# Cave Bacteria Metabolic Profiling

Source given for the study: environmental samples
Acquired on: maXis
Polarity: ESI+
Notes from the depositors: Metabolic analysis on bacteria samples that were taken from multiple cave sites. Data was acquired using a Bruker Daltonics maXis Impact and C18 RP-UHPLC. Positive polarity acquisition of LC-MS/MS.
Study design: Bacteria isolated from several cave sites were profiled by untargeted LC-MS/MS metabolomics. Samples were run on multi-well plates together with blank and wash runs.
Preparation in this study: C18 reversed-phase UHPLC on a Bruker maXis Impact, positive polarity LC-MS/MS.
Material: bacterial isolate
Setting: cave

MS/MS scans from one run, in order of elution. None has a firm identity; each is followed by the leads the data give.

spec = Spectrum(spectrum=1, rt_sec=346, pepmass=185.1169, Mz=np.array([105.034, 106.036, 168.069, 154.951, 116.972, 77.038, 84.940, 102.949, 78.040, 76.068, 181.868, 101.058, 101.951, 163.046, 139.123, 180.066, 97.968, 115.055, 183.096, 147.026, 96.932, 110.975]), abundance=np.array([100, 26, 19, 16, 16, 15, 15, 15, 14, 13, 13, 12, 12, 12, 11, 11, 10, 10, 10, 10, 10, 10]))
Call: Main product ions: 115.055 C9H7+, 105.034 C7H5O+, 77.038 C6H5+. Ion formula probably C10H17O3+. Much of the strong signal is not assigned to this ion.

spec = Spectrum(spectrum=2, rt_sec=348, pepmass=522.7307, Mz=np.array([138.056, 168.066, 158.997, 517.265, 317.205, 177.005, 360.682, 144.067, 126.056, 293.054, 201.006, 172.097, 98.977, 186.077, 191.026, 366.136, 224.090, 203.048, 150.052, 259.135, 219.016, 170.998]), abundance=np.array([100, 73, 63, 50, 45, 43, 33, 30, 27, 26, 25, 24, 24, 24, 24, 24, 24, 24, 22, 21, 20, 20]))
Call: Losses from the precursor: C6H10O5 to 360.682.

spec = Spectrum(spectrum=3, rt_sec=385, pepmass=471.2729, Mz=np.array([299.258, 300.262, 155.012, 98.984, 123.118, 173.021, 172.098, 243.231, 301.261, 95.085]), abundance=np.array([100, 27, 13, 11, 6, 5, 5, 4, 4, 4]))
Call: Fragments: 299.258 C18H35O3+, 173.021 C3H10O6P+, 123.118 C9H15+, 98.984 H4O4P+. A weak lead: LPG 15:0, C21H43O9P, [M+H]+.
